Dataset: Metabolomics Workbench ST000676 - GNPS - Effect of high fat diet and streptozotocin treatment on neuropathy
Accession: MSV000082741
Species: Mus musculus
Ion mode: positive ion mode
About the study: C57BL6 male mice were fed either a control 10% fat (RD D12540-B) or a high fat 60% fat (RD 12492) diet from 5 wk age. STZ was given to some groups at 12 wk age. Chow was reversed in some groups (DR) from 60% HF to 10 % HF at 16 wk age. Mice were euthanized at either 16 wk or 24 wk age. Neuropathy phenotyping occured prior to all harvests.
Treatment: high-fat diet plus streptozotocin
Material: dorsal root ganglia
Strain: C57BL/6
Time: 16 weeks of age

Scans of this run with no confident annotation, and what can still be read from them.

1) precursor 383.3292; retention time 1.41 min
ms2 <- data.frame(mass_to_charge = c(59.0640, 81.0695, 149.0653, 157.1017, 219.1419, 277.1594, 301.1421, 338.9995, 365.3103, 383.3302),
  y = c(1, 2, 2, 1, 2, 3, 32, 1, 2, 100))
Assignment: Ion formula probably C27H43O+. This spectrum alone may not be enough to confirm it.

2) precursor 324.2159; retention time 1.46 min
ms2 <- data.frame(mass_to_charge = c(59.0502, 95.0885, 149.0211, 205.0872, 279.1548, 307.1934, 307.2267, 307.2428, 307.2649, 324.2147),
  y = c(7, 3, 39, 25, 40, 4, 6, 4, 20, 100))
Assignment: Ion formula probably C18H30NO4+. A better scan would help confirm this.

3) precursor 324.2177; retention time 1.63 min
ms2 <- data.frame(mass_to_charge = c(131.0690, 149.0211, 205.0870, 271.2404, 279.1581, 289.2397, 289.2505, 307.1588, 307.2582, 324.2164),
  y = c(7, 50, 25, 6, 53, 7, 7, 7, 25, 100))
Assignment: Ion formula probably C18H30NO4+. A better scan would help confirm this.

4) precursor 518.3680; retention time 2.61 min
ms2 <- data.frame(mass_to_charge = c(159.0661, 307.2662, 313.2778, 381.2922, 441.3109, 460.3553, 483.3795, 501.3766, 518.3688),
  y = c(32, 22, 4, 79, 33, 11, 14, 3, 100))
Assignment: Ion formula probably C27H52NO8+. A better scan would help confirm this.

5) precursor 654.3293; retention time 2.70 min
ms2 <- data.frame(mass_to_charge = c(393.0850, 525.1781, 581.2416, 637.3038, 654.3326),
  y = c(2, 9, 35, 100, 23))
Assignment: [M+NH4]+ of C33H50O8P2; best candidate, uncertain: CC(C)(C)c1ccc(OP2(=O)OCC3(CO2)COP(=O)(Oc2ccc(C(C)(C)C)cc2C(C)(C)C)OC3)c(C(C)(C)C)c1.
Peaks:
- 654.3326 = C33H54NO8P2+ precursor
- 637.3038 = C33H51O8P2+ (NH3 lost)
- 581.2416 = C29H43O8P2+ (C4H11N lost)
- 525.1781 = C25H35O8P2+
Ranked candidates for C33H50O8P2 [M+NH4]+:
- CC(C)(C)c1ccc(OP2(=O)OCC3(CO2)COP(=O)(Oc2ccc(C(C)(C)C)cc2C(C)(C)C)OC3)c(C(C)(C)C)c1: 63%
- not listed: 37%

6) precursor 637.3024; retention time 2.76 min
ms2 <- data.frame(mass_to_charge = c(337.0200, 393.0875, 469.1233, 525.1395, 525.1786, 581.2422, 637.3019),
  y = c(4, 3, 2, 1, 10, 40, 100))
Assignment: Ion formula probably C33H51O8P2+. Another ion of the same compound would help confirm this.
Peaks:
- 637.3019 = C33H51O8P2+ precursor
- 581.2422 = C29H43O8P2+ (C4H8 lost)
- 525.1786 = C25H35O8P2+
- 393.0875 = C15H23O8P2+

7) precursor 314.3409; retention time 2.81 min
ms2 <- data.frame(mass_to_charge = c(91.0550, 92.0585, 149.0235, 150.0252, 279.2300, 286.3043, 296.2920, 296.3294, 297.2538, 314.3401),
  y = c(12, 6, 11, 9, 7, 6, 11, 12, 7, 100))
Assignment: Ion formula probably C20H44NO+.

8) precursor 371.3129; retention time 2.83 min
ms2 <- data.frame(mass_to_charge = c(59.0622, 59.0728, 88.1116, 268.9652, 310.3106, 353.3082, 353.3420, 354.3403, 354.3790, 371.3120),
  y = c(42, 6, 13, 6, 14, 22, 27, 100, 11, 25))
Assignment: Ion formula probably C22H43O4+. A better scan would help confirm this.

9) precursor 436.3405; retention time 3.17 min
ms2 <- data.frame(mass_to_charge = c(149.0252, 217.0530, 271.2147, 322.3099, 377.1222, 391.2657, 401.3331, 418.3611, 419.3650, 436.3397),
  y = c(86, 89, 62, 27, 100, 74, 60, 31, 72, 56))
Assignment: Ion formula probably C26H46NO4+. A better scan would help confirm this.

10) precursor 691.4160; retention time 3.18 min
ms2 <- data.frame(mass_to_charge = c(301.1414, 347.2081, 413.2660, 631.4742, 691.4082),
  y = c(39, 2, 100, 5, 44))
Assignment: Ion formula probably C40H60NaO8+.

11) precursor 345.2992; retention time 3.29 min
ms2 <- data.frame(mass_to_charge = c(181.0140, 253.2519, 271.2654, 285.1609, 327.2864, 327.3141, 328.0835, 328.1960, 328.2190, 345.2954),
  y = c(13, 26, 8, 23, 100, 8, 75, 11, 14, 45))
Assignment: Ion formula C20H41O4+; adduct and structure open. A better scan would help confirm this.

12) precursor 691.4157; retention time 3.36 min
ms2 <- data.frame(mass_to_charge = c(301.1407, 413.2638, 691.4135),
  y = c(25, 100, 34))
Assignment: Ion formula C40H60NaO8+; adduct and structure open. A better scan would help confirm this.
Peaks:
- 691.4135 = C40H60NaO8+ precursor
- 413.2638 = C24H38NaO4+
- 301.1407 = C16H22NaO4+

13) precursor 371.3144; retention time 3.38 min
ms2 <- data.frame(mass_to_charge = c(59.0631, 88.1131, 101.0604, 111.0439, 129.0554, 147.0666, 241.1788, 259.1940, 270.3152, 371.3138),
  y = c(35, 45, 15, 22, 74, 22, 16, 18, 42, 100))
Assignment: Ion C22H43O4+, likely [M+H]+ of C22H42O4; structure open.

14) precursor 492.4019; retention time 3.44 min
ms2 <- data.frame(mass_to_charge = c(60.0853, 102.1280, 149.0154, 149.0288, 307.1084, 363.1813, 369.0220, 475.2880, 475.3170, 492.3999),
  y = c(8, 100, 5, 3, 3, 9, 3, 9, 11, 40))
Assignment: Ion formula probably C30H54NO4+. A better scan would help confirm this.

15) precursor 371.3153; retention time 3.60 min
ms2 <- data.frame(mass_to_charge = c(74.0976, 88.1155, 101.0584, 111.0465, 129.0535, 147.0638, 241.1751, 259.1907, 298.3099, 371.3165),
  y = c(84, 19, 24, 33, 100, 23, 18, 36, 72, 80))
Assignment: Ion formula C22H43O4+; adduct and structure open. A better scan would help confirm this.

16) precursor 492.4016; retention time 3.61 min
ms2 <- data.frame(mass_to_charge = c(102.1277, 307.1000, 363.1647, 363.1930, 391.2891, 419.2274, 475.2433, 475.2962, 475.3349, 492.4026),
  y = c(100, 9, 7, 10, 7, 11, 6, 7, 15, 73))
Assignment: Ion formula probably C30H54NO4+. A better scan would help confirm this.
Peaks:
- 492.4026 = C30H54NO4+ precursor
- 102.1277 = C6H16N+

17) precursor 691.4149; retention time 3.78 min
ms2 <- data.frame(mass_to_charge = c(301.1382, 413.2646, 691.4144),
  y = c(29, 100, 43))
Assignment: Ion formula C40H60NaO8+; adduct and structure open. A better scan would help confirm this.
Peaks:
- 691.4144 = C40H60NaO8+ precursor
- 413.2646 = C24H38NaO4+

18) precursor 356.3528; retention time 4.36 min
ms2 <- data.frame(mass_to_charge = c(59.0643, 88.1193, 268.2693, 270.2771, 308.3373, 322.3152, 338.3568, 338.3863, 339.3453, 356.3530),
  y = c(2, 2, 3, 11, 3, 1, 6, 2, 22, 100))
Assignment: Ion formula probably C22H46NO2+.

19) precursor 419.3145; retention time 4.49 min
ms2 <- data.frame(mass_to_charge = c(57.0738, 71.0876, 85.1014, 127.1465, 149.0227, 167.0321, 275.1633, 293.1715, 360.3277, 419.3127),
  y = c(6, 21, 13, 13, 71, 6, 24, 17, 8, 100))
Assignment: Ion C26H43O4+, likely [M+H]+ of C26H42O4; structure open. A better scan would help confirm this.
Peaks:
- 419.3127 = C26H43O4+ precursor
- 275.1633 = C17H23O3+
- 149.0227 = C8H5O3+
- 85.1014 = C6H13+
Ranked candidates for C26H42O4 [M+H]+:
- bis(4,5-dimethylheptyl) benzene-1,2-dicarboxylate, CCC(C)C(C)CCCOC(=O)c1ccccc1C(=O)OCCCC(C)C(C)CC: 4%
- bis(3,4,4-trimethylhexyl) benzene-1,2-dicarboxylate, CCC(C)(C)C(C)CCOC(=O)c1ccccc1C(=O)OCCC(C)C(C)(C)CC: 4%
- Bis(3,5,5-trimethylhexyl) phthalate, CC(CCOC(=O)c1ccccc1C(=O)OCCC(C)CC(C)(C)C)CC(C)(C)C: 3%
- not listed: 89%

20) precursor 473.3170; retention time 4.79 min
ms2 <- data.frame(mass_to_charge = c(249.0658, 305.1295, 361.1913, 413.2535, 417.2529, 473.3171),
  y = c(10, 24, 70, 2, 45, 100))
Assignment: Ion formula probably C29H46O3P+. Likely class: Benzene and substituted derivatives.
Peaks:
- 473.3171 = C29H46O3P+ precursor
- 417.2529 = C25H38O3P+ (C4H8 lost)
- 361.1913 = C21H30O3P+
- 305.1295 = C17H22O3P+
- 249.0658 = C13H14O3P+
Ranked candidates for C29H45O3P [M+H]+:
- CC(C)(C)c1ccc(OP(C)(=O)Oc2ccc(C(C)(C)C)cc2C(C)(C)C)c(C(C)(C)C)c1: 30%
- bis(2,4-ditert-butylphenyl) methyl phosphite, COP(Oc1ccc(C(C)(C)C)cc1C(C)(C)C)Oc1ccc(C(C)(C)C)cc1C(C)(C)C: 11%
- Cc1cc(C(C)(C)C)c(OP(O)Oc2ccc(C(C)(C)C)cc2C(C)(C)C)c(C(C)(C)C)c1: 4%
- Cc1cc(C(C)(C)C)cc(C(C)(C)C)c1OP(O)Oc1ccc(C(C)(C)C)cc1C(C)(C)C: 3%
- not listed: 52%

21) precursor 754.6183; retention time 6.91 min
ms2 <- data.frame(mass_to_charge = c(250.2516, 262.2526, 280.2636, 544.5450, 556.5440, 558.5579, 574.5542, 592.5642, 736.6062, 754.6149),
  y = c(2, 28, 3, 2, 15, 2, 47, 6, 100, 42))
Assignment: Tentatively the lipid HexCer 38:2;O2 (C44H83NO8, [M+H]+).
Peaks:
- 754.6149 = C44H84NO8+ precursor
- 736.6062 = C44H82NO7+ (H2O lost)
- 592.5642 = C38H74NO3+
- 574.5542 = C38H72NO2+
- 556.5440 = C38H70NO+
- 262.2526 = C18H32N+

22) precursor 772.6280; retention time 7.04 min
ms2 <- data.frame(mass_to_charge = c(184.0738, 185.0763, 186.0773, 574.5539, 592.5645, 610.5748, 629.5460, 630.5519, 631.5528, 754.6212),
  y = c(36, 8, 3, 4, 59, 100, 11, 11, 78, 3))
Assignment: Neutral losses: C6H10O5 to 610.5748, C6H12O6 to 592.5645. No formula scored well. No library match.

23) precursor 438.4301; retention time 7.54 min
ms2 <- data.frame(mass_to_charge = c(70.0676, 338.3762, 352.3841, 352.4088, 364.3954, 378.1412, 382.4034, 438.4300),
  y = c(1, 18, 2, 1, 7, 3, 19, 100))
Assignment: Formula candidates: C28H56NO2+ (score 0.76, explains 69%). If C28H56NO2+: peaks explained: 382.4034 C25H52NO+, 364.3954 C25H50N+, 338.3762 C23H48N+. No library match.

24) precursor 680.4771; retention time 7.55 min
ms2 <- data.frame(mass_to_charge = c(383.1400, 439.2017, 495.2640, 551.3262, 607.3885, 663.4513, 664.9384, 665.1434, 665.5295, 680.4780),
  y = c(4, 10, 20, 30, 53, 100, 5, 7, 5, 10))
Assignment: [M+NH4]+ of C42H63O4P; best candidate, uncertain: Tris(2,4-di-tert-butylphenyl)phosphate, CC(C)(C)c1ccc(OP(=O)(Oc2ccc(C(C)(C)C)cc2C(C)(C)C)Oc2ccc(C(C)(C)C)cc2C(C)(C)C)c(C(C)(C)C)c1.
Peaks:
- 680.4780 = C42H67NO4P+ precursor
- 663.4513 = C42H64O4P+ (NH3 lost)
- 607.3885 = C38H56O4P+ (C4H11N lost)
- 551.3262 = C34H48O4P+
- 495.2640 = C30H40O4P+
- 439.2017 = C26H32O4P+
- 383.1400 = C22H24O4P+
Ranked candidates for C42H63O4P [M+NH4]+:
- Tris(2,4-di-tert-butylphenyl)phosphate, CC(C)(C)c1ccc(OP(=O)(Oc2ccc(C(C)(C)C)cc2C(C)(C)C)Oc2ccc(C(C)(C)C)cc2C(C)(C)C)c(C(C)(C)C)c1: 60%
- tris(3,5-ditert-butylphenyl) phosphate, CC(C)(C)c1cc(OP(=O)(Oc2cc(C(C)(C)C)cc(C(C)(C)C)c2)Oc2cc(C(C)(C)C)cc(C(C)(C)C)c2)cc(C(C)(C)C)c1: 4%
- not listed: 36%

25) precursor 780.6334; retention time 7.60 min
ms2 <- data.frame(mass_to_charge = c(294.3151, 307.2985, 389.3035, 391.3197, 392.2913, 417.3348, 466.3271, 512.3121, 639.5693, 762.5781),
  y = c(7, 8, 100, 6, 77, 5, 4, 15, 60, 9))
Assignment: Probably HexCer 38:0;O2, C44H87NO8, as [M+Na]+. Another ion of the same compound would help confirm this.
Peaks:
- 294.3151 = C20H40N+

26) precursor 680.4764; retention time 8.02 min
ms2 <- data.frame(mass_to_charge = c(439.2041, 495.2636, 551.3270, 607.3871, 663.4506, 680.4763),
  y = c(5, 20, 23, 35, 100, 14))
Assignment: [M+NH4]+ of C42H63O4P; best candidate, uncertain: Tris(2,4-di-tert-butylphenyl)phosphate, CC(C)(C)c1ccc(OP(=O)(Oc2ccc(C(C)(C)C)cc2C(C)(C)C)Oc2ccc(C(C)(C)C)cc2C(C)(C)C)c(C(C)(C)C)c1. Likely class: Organic phosphoric acids and derivatives.
Peaks:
- 680.4763 = C42H67NO4P+ precursor
- 663.4506 = C42H64O4P+ (NH3 lost)
- 607.3871 = C38H56O4P+ (C4H11N lost)
- 551.3270 = C34H48O4P+
- 495.2636 = C30H40O4P+
- 439.2041 = C26H32O4P+
Ranked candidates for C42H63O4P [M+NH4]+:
- Tris(2,4-di-tert-butylphenyl)phosphate, CC(C)(C)c1ccc(OP(=O)(Oc2ccc(C(C)(C)C)cc2C(C)(C)C)Oc2ccc(C(C)(C)C)cc2C(C)(C)C)c(C(C)(C)C)c1: 61%
- tris(3,5-ditert-butylphenyl) phosphate, CC(C)(C)c1cc(OP(=O)(Oc2cc(C(C)(C)C)cc(C(C)(C)C)c2)Oc2cc(C(C)(C)C)cc(C(C)(C)C)c2)cc(C(C)(C)C)c1: 4%
- not listed: 35%

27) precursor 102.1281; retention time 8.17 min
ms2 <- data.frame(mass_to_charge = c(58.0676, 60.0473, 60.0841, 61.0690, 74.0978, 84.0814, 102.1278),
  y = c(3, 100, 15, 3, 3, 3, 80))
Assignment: Ion formula probably C6H16N+.

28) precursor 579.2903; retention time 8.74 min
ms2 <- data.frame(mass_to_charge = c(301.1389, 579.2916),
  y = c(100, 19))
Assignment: Ion formula probably C32H44NaO8+.
Peaks:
- 579.2916 = C32H44NaO8+ precursor
- 301.1389 = C16H22NaO4+

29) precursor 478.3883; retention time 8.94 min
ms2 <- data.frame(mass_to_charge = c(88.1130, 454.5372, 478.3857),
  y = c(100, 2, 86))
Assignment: Ion formula probably C29H52NO4+.
Peaks:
- 478.3857 = C29H52NO4+ precursor
- 88.1130 = C5H14N+

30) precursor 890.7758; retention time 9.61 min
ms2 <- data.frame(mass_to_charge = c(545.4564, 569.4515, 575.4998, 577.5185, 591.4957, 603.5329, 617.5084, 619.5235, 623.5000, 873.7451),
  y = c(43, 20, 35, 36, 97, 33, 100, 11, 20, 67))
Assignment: Ion formula C55H104NO7+; adduct and structure open. Likely class: Glycerolipids.
Peaks:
- 603.5329 = C39H71O4+
- 591.4957 = C37H67O5+
- 577.5185 = C37H69O4+
- 575.4998 = C37H67O4+
- 545.4564 = C35H61O4+
